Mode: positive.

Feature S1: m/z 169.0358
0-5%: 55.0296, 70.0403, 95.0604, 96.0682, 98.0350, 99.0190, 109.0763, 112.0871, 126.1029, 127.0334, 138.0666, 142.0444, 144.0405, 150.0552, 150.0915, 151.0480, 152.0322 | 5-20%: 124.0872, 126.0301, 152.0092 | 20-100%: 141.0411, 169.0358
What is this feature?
Likely Uric acid, O=c1[nH]c(=O)c2[nH]c(O)nc2[nH]1 (C5H4N4O3, [M+H]+). Likely class: Imidazopyrimidines. Retention 0.3 min.
Annotated peaks: m/z 169.0358 precursor; m/z 141.0411 C4H5N4O2+ loss of CO; m/z 126.0301 C4H4N3O2+ loss of HNCO; m/z 99.0190 C3H3N2O2+ loss of C2H2N2O; m/z 98.0350 C3H4N3O+ loss of C2HNO2
Candidates for C5H4N4O3 [M+H]+, with the chance of each: Uric acid, O=c1[nH]c(=O)c2[nH]c(O)nc2[nH]1 (86%); 2,4-dihydro-1H-pyrazolo[4,3-d]pyrimidine-3,5,7-trione, O=c1[nH]c(=O)c2[nH][nH]c(=O)c2[nH]1 (4%); something else (10%)

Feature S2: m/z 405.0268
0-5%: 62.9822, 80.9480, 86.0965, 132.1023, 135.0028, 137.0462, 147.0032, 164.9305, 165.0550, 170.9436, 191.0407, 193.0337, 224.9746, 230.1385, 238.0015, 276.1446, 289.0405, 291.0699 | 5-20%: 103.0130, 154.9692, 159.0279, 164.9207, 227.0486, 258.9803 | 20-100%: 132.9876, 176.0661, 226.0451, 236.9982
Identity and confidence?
Formula candidates: C12H14N4O8PS+ 0.10. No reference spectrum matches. Retention 0.4 min.

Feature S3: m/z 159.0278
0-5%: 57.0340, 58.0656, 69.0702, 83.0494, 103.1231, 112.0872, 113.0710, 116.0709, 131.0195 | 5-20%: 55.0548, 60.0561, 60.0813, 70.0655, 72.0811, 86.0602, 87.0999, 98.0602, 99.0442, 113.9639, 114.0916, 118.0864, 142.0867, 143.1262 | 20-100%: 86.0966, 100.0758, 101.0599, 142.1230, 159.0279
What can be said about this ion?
Best ion formula, uncertain: C5H4N4NaO+. Another ion of the same compound would help confirm this. Some main peaks are unassigned, so the spectrum may be mixed. Retention 0.3 min.

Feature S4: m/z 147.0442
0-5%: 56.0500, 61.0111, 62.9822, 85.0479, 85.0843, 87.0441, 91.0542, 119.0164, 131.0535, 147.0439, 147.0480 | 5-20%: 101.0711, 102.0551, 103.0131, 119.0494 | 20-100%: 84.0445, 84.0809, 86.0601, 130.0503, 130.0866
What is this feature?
Precursor loses CO to 119.0494. Low-mass fragments fit 86.0601 C4H8NO+, 84.0809 C5H10N+, 84.0445 C4H6NO+. Formula: undetermined. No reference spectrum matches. Retention 0.4 min.

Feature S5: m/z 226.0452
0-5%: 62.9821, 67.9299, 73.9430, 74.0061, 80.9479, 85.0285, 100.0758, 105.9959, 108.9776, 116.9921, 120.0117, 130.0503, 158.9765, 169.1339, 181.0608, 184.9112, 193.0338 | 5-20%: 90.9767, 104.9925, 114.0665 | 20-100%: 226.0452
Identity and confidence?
Reads as inorganic or metal-containing ion. Retention 0.4 min.

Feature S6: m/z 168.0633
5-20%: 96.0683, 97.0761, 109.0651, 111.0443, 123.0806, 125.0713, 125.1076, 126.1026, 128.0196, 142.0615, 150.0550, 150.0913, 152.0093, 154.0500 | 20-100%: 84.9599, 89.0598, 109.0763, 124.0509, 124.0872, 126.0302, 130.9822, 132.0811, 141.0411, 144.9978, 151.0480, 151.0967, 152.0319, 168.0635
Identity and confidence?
Composition C6H11NNaO3+; not identified further. Another ion of the same compound would help confirm this. Retention 0.4 min.

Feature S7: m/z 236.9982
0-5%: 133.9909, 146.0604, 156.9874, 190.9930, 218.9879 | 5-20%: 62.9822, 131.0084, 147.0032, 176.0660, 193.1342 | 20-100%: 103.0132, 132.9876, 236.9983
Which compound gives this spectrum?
Reads as inorganic or metal-containing ion. A better scan would help confirm this. Retention 0.3 min.

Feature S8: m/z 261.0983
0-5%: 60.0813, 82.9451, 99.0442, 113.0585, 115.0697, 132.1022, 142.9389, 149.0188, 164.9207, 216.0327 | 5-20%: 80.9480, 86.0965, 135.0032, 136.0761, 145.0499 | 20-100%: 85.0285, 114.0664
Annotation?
Best ion formula, uncertain: C12H13N4O3+. The call may need more than this one scan. Retention 0.4 min.
Annotated peaks: m/z 136.0761 C8H10NO+; m/z 114.0664 C4H8N3O+; m/z 99.0442 C5H7O2+; m/z 85.0285 C4H5O2+

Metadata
Source: Homo sapiens
Instrument: Q Exactive
Study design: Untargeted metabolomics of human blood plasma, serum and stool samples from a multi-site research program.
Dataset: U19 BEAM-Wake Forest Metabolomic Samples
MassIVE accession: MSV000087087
